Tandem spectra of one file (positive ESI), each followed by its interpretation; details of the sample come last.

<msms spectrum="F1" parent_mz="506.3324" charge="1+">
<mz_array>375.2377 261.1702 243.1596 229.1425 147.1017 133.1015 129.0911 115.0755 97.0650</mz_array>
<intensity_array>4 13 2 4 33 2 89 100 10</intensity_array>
<ann>"C19H35O7+" "C13H25O5+" "" "" "C7H15O3+" "" "C7H13O2+" "C6H11O2+" "C6H9O+"</ann>
</msms>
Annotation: Ion formula probably C25H48NO9+. Confidence 0.68. RT = 601 s

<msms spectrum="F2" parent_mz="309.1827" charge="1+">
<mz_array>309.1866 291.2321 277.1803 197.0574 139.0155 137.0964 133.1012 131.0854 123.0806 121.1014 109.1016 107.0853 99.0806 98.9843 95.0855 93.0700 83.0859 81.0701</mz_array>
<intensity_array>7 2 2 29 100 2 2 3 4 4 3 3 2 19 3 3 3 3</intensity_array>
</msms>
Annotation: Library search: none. Ranked ion formulas (unconfirmed): C14H30O5P+ (91% of fragment height). The first would be C14H29O5P as [M+H]+. Under C14H30O5P+: fragment formulas: 197.0574 C6H14O5P+, 139.0155 C3H8O4P+, 98.9843 H4O4P+. RT = 601 s

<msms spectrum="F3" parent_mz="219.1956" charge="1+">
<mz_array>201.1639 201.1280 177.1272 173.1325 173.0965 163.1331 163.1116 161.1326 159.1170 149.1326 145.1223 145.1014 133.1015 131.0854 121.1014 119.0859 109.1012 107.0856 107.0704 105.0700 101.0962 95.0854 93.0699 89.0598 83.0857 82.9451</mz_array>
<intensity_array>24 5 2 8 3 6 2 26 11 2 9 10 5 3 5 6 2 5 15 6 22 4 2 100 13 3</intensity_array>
<ann>"" "" "" "" "" "C8H19O3+ loss of C4H8" "" "" "" "" "C8H17O2+ loss of C4H10O" "" "" "" "C9H13+ loss of C3H14O3" "" "" "C8H11+" "C4H11O3+" "" "C6H13O+" "" "" "" "C6H11+" ""</ann>
</msms>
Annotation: Tentatively 1-[2-(2-butoxyethoxy)ethoxy]butane, CCCCOCCOCCOCCCC or a related isomer (C12H26O3, [M+H]+). Confidence 0.51. RT = 602 s

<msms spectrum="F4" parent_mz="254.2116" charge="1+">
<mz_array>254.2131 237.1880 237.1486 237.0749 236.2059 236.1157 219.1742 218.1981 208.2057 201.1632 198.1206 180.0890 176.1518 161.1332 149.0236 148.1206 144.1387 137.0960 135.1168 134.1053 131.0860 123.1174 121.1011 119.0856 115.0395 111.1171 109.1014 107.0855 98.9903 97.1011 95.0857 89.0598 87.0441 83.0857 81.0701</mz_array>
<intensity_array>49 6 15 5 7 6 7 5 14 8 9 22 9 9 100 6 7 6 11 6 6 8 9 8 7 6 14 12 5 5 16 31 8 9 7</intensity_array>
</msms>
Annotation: Ion C15H28NO2+, likely [M+NH4]+ of C15H24O2; structure open. RT = 603 s

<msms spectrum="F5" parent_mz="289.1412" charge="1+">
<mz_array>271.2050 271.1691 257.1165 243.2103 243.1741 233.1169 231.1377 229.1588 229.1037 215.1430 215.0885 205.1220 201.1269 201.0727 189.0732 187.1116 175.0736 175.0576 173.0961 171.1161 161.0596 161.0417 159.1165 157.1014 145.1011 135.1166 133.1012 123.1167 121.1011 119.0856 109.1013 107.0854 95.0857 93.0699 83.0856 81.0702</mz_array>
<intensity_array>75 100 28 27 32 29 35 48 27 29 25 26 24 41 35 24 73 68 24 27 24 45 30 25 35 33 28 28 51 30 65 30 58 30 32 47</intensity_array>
<ann>"" "" "" "" "" "C14H17O3+ loss of CH5NaO" "C15H19O2+ loss of H3NaO2" "" "" "C15H19O+ loss of H3NaO3" "" "C13H17O2+ loss of C2H5NaO2" "C14H17O+ loss of CH5NaO3" "" "" "C13H15O+" "C9H12NaO2+" "" "C12H13O+" "C13H15+" "C10H9O2+" "" "C12H15+" "C12H13+" "C11H13+" "C10H15+" "C10H13+" "C9H15+" "C9H13+" "C9H11+" "C8H13+" "C8H11+" "C7H11+" "C7H9+" "C6H11+" "C6H9+"</ann>
</msms>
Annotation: Ion C15H22NaO4+, likely [M+Na]+ of C15H22O4; structure open. Confidence 0.95. RT = 605 s

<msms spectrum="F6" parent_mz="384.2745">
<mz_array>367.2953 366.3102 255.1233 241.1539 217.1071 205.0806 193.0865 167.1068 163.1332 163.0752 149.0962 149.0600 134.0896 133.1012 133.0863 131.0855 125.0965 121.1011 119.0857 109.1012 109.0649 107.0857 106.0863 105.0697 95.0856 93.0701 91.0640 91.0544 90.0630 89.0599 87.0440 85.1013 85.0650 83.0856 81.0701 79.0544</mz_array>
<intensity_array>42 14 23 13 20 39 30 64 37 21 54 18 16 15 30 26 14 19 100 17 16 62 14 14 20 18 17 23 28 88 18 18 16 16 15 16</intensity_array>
<ann>"" "" "C13H19O5+" "" "C10H17O5+" "" "C11H13O3+" "C10H15O2+" "C8H19O3+" "C10H11O2+" "C10H13O+" "C9H9O2+" "" "C10H13+" "" "C10H11+" "C8H13O+" "C9H13+" "C9H11+" "C8H13+" "C7H9O+" "C8H11+" "" "C8H9+" "C7H11+" "C7H9+" "" "C7H7+" "" "" "C4H7O2+" "C6H13+" "C5H9O+" "C6H11+" "C6H9+" "C6H7+"</ann>
</msms>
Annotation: Ion formula probably C21H38NO5+. Confidence 0.80. RT = 606 s

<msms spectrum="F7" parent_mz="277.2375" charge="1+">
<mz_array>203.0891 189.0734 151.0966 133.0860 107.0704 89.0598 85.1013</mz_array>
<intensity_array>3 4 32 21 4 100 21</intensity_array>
<ann>"" "" "C6H15O4+" "" "C4H11O3+" "" "C6H13+"</ann>
</msms>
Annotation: Likely 2-[2-(2-nonoxyethoxy)ethoxy]ethanol, CCCCCCCCCOCCOCCOCCO (C15H32O4, [M+H]+). Confidence 0.74. RT = 606 s.
Structure candidates for C15H32O4 [M+H]+, most likely first: 2-[2-(2-nonoxyethoxy)ethoxy]ethanol, CCCCCCCCCOCCOCCOCCO 0.74; 2-[2-[2-(2-methyloctoxy)ethoxy]ethoxy]ethanol, CCCCCCC(C)COCCOCCOCCO 0.03; other 0.23

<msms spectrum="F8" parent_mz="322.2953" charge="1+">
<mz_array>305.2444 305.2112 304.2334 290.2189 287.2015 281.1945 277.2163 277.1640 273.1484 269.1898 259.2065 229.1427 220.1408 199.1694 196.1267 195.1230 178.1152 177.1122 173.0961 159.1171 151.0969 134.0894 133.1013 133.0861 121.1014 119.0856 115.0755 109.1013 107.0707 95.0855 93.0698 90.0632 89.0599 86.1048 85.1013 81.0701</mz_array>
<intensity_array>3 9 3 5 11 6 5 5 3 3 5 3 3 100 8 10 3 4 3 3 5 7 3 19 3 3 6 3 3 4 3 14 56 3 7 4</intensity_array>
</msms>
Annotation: Ion formula probably C17H40NO4+. Some main peaks are unassigned, so the spectrum may be mixed. RT = 607 s

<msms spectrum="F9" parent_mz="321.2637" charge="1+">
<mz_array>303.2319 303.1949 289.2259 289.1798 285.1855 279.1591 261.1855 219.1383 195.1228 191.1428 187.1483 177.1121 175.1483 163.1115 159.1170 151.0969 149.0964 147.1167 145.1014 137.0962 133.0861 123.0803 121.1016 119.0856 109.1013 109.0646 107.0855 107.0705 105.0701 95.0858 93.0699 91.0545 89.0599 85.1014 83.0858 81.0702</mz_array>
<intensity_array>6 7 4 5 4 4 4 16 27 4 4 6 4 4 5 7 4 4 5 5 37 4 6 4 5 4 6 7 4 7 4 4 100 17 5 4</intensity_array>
<ann>"" "" "" "" "" "" "" "" "C8H19O5+" "" "" "" "" "" "C12H15+" "C6H15O4+" "" "" "C11H13+" "C9H13O+" "" "" "C9H13+" "C9H11+" "C8H13+" "" "C8H11+" "C4H11O3+" "" "C7H11+" "C7H9+" "" "" "C6H13+" "C6H11+" "C6H9+"</ann>
</msms>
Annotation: Tentatively 2-[2-[2-(2-nonoxyethoxy)ethoxy]ethoxy]ethanol, CCCCCCCCCOCCOCCOCCOCCO or a related isomer (C17H36O5, [M+H]+). Confidence 0.50. RT = 607 s.
Structure candidates for C17H36O5 [M+H]+, most likely first: 2-[2-[2-(2-nonoxyethoxy)ethoxy]ethoxy]ethanol, CCCCCCCCCOCCOCCOCCOCCO 0.20; other 0.80

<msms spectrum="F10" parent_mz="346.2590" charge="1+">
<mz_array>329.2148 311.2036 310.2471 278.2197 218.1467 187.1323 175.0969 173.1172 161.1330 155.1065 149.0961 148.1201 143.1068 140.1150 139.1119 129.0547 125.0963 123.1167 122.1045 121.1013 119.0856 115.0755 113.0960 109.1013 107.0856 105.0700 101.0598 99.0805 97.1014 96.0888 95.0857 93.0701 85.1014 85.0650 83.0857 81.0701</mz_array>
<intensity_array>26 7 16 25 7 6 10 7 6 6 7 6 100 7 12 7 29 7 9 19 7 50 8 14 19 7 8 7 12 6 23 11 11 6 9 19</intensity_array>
<ann>"" "" "" "" "" "C10H19O3+" "C8H15O4+" "C9H17O3+" "C12H17+" "C9H15O2+" "C10H13O+" "" "C8H15O2+" "" "C9H15O+" "C6H9O3+" "C8H13O+" "C9H15+" "" "C9H13+" "C9H11+" "C6H11O2+" "C7H13O+" "C8H13+" "C8H11+" "C8H9+" "C5H9O2+" "C6H11O+" "C7H13+" "" "C7H11+" "C7H9+" "C6H13+" "C5H9O+" "C6H11+" "C6H9+"</ann>
</msms>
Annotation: Ion formula probably C18H36NO5+. Confidence 0.76. RT = 608 s

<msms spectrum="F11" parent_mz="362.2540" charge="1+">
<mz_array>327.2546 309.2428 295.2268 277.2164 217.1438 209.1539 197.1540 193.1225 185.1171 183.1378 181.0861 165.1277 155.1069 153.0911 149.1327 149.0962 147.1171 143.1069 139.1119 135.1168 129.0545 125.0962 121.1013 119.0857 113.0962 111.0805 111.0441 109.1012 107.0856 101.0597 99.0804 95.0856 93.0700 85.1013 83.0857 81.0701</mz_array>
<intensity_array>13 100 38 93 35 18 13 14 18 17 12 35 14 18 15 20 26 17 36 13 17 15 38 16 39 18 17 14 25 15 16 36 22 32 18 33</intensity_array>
<ann>"" "" "" "" "C11H21O4+" "" "C12H21O2+" "C12H17O2+" "C10H17O3+" "C11H19O2+" "C10H13O3+" "C11H17O+" "C9H15O2+" "C9H13O2+" "C11H17+" "C10H13O+" "C11H15+" "C8H15O2+" "C9H15O+" "C10H15+" "C6H9O3+" "C8H13O+" "C9H13+" "C9H11+" "C7H13O+" "C7H11O+" "C6H7O2+" "C8H13+" "C8H11+" "C5H9O2+" "C6H11O+" "C7H11+" "C7H9+" "C6H13+" "C6H11+" "C6H9+"</ann>
</msms>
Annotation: Ion C18H36NO6+, likely [M+NH4]+ of C18H32O6; structure open. Class: Fatty Acyls. A better scan would help confirm this. Confidence 0.90. RT = 609 s

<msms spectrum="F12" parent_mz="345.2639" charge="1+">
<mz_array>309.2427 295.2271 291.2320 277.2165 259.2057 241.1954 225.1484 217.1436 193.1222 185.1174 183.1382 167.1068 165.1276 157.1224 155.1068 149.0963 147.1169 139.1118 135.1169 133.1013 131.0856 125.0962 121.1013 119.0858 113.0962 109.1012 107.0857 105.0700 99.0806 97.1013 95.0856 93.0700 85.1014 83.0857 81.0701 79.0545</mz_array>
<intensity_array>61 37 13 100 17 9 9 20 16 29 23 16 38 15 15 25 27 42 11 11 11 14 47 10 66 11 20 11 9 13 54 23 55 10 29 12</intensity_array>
<ann>"C19H33O3+ loss of 2 H2O" "C18H31O3+ loss of CH6O2" "C19H31O2+ loss of 3 H2O" "C18H29O2+ loss of CH8O3" "C18H27O+ loss of CH10O4" "C18H25+" "" "C11H21O4+" "" "C10H17O3+" "C11H19O2+" "C10H15O2+" "C11H17O+" "C9H17O2+" "C9H15O2+" "C10H13O+" "C11H15+" "C9H15O+" "C10H15+" "C10H13+" "C10H11+" "C8H13O+" "C9H13+" "C9H11+" "C7H13O+" "C8H13+" "C8H11+" "C8H9+" "C6H11O+" "C7H13+" "C7H11+" "C7H9+" "C6H13+" "C6H11+" "C6H9+" "C6H7+"</ann>
</msms>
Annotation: A weak lead: FA 18:1;O3 methyl ester, C19H36O5, [M+H]+. Confidence 0.54. RT = 610 s

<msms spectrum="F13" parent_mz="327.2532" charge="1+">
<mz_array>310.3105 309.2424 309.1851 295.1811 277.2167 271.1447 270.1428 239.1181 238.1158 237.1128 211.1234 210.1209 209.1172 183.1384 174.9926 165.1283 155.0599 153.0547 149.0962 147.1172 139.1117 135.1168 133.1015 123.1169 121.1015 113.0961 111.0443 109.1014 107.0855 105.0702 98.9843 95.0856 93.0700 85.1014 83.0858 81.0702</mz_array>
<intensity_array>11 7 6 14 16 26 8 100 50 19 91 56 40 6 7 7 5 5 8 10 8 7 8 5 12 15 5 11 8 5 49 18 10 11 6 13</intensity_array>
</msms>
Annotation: Ion C19H35O4+, likely [M+H]+ of C19H34O4; structure open. Some main peaks are unassigned, so the spectrum may be mixed. RT = 610 s

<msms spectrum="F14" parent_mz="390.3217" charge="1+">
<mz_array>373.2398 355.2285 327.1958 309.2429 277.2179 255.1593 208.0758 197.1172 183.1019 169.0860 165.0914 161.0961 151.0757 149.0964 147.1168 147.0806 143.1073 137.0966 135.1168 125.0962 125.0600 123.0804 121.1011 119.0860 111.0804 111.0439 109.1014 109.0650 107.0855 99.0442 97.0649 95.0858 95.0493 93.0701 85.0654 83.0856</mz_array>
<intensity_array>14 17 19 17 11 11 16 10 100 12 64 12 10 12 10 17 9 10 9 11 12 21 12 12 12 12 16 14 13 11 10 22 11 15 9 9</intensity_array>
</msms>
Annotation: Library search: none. Ranked ion formulas (unconfirmed): C21H44NO5+ (86% of fragment height). Under C21H44NO5+: main product ions: 309.2429 C19H33O3+, 197.1172 C11H17O3+, 183.1019 C10H15O3+, 169.0860 C9H13O3+, 165.0914 C10H13O2+, 161.0961 C11H13O+, 151.0757 C9H11O2+, 149.0964 C10H13O+, 147.1168 C11H15+, 147.0806 C10H11O+, 143.1073 C8H15O2+, 137.0966 C9H13O+, 135.1168 C10H15+, 125.0962 C8H13O+, 125.0600 C7H9O2+, 123.0804 C8H11O+, 121.1011 C9H13+, 119.0860 C9H11+, 111.0804 C7H11O+, 111.0439 C6H7O2+, 109.1014 C8H13+, 109.0650 C7H9O+, 107.0855 C8H11+, 99.0442 C5H7O2+, 97.0649 C6H9O+, 95.0858 C7H11+, 95.0493 C6H7O+, 93.0701 C7H9+, 85.0654 C5H9O+, 83.0856 C6H11+. RT = 610 s

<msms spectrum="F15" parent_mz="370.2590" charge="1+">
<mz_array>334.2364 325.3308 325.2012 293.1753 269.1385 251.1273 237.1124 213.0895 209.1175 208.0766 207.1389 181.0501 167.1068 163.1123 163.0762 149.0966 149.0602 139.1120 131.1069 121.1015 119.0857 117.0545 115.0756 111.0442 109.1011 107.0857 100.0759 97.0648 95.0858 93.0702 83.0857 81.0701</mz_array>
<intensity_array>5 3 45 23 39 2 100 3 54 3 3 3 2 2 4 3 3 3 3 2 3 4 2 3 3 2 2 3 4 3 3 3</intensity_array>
<ann>"" "" "C18H29O5+ loss of C2H7N" "C17H25O4+ loss of C3H11NO" "C14H21O5+" "" "" "" "C12H17O3+" "" "" "" "" "" "" "" "" "" "" "" "" "" "" "" "" "" "" "" "" "" "" ""</ann>
</msms>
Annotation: Ion formula probably C20H36NO5+. Confidence 0.58. RT = 611 s

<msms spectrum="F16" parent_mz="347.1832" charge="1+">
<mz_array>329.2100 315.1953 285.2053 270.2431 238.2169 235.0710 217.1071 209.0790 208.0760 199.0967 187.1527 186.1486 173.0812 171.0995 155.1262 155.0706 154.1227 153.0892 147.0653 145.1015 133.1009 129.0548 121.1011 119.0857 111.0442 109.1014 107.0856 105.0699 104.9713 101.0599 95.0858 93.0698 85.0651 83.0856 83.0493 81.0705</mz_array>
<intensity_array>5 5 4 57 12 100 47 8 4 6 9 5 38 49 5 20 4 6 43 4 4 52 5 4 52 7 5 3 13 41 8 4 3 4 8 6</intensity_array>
<ann>"" "" "" "" "" "" "C10H17O5+" "C9H14NaO4+" "" "C10H15O4+" "" "" "C8H13O4+" "C7H16NaO3+" "" "C8H11O3+" "" "C7H14NaO2+" "C6H11O4+" "C11H13+" "C10H13+" "C6H9O3+" "C9H13+" "C9H11+" "C6H7O2+" "C8H13+" "C8H11+" "" "" "C5H9O2+" "C7H11+" "" "" "C6H11+" "C5H7O+" "C6H9+"</ann>
</msms>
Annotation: Ion formula probably C18H28NaO5+. This ion alone may not settle the call. Confidence 0.69. RT = 612 s

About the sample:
Source given for the study: environmental samples
MS platform: Q Exactive
Setting: coral reef
Material: reef water dissolved organic matter
Title: Moorea2021 Diel PearlJam Recharge
Accession: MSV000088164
